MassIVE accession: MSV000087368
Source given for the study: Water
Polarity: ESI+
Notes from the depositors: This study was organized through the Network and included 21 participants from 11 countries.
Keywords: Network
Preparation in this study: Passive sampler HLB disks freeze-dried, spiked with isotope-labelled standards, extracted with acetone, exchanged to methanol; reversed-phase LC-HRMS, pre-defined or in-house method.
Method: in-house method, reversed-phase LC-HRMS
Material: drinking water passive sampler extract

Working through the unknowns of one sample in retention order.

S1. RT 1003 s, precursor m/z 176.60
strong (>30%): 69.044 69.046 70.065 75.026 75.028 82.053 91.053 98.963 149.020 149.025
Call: Unknown.

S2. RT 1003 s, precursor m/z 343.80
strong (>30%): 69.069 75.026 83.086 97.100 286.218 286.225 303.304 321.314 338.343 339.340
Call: Fragments with one fitting formula: 83.086 C6H11+.

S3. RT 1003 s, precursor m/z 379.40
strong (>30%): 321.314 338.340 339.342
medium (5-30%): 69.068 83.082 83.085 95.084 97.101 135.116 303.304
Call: Fragments with one fitting formula: 97.101 C7H13+.

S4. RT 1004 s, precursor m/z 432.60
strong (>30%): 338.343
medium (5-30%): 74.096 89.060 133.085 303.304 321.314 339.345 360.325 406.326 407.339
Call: Fragments with one fitting formula: 74.096 C4H12N+.

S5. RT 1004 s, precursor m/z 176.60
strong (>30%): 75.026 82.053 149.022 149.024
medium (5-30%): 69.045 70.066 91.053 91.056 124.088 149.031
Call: No confident match or formula.

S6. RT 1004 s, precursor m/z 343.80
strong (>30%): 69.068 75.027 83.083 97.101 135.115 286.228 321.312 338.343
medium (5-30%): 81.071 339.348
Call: Fragments with one fitting formula: 97.101 C7H13+.

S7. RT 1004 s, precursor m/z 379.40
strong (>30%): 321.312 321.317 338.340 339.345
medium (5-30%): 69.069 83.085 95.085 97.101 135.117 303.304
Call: Fragments with one fitting formula: 135.117 C10H15+, 97.101 C7H13+, 95.085 C7H11+.

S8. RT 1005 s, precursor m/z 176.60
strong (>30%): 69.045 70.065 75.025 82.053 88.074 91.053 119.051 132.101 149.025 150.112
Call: No annotation.

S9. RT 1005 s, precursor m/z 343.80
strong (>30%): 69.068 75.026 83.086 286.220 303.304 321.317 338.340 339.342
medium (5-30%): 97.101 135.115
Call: Fragments with one fitting formula: 97.101 C7H13+, 83.086 C6H11+.

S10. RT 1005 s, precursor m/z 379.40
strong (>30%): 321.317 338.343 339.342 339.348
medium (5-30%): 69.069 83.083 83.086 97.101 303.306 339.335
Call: Fragments with one fitting formula: 97.101 C7H13+, 83.086 C6H11+.

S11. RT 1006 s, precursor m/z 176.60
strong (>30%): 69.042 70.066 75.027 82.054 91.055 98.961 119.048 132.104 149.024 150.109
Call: Not annotated.

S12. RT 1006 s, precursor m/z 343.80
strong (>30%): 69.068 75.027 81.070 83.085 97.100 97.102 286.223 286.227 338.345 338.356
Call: Fragments with one fitting formula: 81.070 C6H9+.

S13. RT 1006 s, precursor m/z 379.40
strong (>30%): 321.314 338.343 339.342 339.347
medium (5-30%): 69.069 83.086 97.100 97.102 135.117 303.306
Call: Fragments with one fitting formula: 135.117 C10H15+, 83.086 C6H11+.

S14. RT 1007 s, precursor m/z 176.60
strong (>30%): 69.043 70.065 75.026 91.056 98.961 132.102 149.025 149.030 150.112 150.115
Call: No confident match or formula.

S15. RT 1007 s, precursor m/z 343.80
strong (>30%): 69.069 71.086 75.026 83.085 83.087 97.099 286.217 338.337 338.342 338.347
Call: Fragments with one fitting formula: 71.086 C5H11+.
